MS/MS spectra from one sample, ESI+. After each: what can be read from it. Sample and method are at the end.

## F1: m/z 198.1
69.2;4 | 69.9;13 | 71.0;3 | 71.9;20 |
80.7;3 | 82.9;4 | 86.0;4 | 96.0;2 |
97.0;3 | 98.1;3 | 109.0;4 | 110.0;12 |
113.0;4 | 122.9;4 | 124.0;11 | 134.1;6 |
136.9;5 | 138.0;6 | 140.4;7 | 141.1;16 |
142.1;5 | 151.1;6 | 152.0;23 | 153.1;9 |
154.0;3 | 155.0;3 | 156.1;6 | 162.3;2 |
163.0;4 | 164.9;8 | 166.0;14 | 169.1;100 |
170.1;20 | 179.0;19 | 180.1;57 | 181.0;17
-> Tentative composition C8H12N3O3+. This spectrum alone may not be enough to confirm it. Retention time: 443 s.

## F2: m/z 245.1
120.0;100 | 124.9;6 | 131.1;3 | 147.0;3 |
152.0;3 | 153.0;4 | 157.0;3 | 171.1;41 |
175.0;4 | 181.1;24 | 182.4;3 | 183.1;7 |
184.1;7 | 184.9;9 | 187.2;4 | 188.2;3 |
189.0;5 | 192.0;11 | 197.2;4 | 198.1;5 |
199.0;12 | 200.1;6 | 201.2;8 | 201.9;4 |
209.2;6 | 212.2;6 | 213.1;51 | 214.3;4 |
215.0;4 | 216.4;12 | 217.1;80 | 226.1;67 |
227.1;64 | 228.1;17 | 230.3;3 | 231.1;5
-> Tentative composition C12H14NaO4+. This spectrum alone may not be enough to confirm it. Retention time: 454 s.

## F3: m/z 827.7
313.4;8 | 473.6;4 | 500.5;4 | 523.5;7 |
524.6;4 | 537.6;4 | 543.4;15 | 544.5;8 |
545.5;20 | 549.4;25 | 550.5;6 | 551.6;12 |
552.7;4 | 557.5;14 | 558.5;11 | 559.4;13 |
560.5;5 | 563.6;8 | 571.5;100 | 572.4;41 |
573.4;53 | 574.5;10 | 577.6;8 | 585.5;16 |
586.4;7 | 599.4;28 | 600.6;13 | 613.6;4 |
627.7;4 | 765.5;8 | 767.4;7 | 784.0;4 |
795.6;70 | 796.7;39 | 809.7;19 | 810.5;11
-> Tentative composition C51H96NaO6+. This spectrum alone may not be enough to confirm it. Retention time: 596 s.

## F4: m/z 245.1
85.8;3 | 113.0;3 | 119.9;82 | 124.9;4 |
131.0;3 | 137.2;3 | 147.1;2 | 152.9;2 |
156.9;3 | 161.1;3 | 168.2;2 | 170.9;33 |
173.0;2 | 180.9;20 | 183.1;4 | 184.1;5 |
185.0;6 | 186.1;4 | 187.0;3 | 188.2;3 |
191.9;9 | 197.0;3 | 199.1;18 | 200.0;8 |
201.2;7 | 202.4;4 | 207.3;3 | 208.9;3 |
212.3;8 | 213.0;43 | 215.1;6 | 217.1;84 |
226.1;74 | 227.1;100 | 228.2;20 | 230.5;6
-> Tentative composition C12H14NaO4+. This spectrum alone may not be enough to confirm it. Retention time: 471 s.

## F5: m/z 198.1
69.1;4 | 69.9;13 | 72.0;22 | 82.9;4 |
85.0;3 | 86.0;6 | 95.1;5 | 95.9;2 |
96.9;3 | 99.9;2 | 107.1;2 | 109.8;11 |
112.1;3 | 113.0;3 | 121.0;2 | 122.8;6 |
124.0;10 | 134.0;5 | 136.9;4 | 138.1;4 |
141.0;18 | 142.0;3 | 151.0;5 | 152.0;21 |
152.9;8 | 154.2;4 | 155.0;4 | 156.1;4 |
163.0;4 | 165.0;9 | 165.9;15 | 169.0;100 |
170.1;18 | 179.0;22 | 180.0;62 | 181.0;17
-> Tentative composition C8H12N3O3+. This spectrum alone may not be enough to confirm it. Retention time: 455 s.

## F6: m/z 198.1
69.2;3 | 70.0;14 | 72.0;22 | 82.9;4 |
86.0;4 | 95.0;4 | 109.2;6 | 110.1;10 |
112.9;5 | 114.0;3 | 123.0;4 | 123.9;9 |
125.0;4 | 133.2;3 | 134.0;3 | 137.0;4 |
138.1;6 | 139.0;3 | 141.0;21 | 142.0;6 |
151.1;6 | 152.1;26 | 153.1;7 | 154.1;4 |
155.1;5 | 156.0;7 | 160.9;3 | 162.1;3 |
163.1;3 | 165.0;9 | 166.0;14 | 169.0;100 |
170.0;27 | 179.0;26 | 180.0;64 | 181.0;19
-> Tentative composition C8H12N3O3+. This spectrum alone may not be enough to confirm it. Retention time: 499 s.

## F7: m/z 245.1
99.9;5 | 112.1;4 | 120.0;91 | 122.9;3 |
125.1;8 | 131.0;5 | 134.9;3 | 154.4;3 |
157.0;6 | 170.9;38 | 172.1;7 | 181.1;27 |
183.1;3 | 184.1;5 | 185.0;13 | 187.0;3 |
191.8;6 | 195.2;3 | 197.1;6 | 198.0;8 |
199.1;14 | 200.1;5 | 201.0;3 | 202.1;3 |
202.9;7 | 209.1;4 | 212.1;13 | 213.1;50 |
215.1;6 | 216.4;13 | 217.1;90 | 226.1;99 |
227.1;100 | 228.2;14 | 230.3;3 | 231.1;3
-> Tentative composition C12H14NaO4+. This spectrum alone may not be enough to confirm it. Retention time: 445 s.

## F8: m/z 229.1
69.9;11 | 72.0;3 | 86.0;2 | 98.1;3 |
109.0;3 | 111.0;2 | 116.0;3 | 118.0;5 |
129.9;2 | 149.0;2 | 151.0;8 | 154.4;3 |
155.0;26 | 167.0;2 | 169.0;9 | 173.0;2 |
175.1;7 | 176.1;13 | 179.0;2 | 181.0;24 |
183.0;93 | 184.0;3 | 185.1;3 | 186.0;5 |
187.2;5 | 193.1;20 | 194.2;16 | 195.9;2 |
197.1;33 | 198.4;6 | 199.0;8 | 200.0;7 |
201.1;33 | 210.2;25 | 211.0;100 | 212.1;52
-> Tentative composition C14H17N2O+. This spectrum alone may not be enough to confirm it. Retention time: 420 s.

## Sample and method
Source given for the study: Staphylococcus aureus
Instrument: LTQ Orbitrap XL
Preparation in this study: Staphylococcus aureus culture extracts analysed by UPLC-MS on an LTQ Orbitrap XL.
Title: Targeted and Untargeted Analysis of Secondary Metabolites to Monitor Growth and Quorum Sensing Inhibition for Methicillin-resistant Staphylococcus aureus (MRSA)
Keywords: virulence, agr quorum sensing, biochemometrics
Repository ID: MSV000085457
